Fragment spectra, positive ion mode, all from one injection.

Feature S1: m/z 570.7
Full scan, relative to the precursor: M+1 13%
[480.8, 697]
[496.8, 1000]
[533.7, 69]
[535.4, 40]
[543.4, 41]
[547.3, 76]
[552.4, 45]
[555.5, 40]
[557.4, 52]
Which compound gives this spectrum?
Reads as inorganic or metal-containing ion. Retention 6397 s. Collision energy 35.

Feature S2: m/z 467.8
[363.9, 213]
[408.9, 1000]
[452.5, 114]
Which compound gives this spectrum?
Reads as inorganic or metal-containing ion. Retention 6381 s. Collision energy 35.

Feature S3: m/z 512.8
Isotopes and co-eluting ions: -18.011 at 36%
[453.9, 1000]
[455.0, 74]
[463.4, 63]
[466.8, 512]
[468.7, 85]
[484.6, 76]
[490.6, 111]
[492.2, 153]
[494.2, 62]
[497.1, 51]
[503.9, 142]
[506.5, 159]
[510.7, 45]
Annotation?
Reads as inorganic or metal-containing ion. Retention 6384 s. Collision energy 35.

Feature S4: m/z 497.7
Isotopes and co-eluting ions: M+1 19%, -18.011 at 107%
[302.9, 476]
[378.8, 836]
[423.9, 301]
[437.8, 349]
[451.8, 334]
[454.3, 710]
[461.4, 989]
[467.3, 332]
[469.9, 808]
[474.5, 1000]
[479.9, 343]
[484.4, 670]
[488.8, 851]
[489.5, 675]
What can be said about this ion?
Reads as inorganic or metal-containing ion. Retention 6379 s. Collision energy 35.

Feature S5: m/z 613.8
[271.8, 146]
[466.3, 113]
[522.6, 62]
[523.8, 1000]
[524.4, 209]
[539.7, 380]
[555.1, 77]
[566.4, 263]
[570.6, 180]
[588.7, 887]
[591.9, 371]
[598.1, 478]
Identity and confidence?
Reads as inorganic or metal-containing ion. The spectrum may be mixed. Retention 6381 s. Collision energy 35.

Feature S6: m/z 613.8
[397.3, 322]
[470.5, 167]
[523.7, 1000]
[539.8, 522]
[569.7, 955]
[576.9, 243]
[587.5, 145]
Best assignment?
Reads as inorganic or metal-containing ion. The spectrum may be mixed. Retention 6395 s. Collision energy 35.

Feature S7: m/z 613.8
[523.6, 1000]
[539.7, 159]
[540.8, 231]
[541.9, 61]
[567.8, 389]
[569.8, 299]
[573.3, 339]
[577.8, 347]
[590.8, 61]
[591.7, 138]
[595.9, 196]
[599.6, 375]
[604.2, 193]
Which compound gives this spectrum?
Reads as inorganic or metal-containing ion. The spectrum may be mixed. Retention 6393 s. Collision energy 35.

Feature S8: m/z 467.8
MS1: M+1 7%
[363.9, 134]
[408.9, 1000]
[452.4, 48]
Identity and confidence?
Reads as inorganic or metal-containing ion. Retention 6387 s. Collision energy 35.

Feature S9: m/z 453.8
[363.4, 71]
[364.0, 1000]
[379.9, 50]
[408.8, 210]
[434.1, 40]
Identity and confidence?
Reads as inorganic or metal-containing ion. Retention 6392 s. Collision energy 35.

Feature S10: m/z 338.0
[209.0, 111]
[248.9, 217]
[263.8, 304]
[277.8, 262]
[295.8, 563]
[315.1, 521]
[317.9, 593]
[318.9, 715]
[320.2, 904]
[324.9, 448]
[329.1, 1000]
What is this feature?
Reads as inorganic or metal-containing ion. Retention 6390 s. Collision energy 35.

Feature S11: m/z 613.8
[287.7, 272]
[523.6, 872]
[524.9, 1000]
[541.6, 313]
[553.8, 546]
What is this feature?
Reads as inorganic or metal-containing ion. The spectrum may be mixed. Retention 6398 s. Collision energy 35.

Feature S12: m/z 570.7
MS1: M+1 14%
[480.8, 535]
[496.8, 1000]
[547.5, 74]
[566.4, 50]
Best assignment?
Reads as inorganic or metal-containing ion. Retention 6395 s. Collision energy 35.

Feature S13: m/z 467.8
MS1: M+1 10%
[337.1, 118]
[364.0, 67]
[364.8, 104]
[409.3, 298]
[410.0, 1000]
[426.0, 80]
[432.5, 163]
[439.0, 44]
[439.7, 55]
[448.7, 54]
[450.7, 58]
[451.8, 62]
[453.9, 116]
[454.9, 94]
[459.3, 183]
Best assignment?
Reads as inorganic or metal-containing ion. Retention 6385 s. Collision energy 35.

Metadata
Listed for the study as a whole: food metagenome, blank sample
Acquired on: LTQ-FT (Thermo Fisher Scientific)
This injection: organism: food metagenome; food: Lactic acid bacteria beverages
Data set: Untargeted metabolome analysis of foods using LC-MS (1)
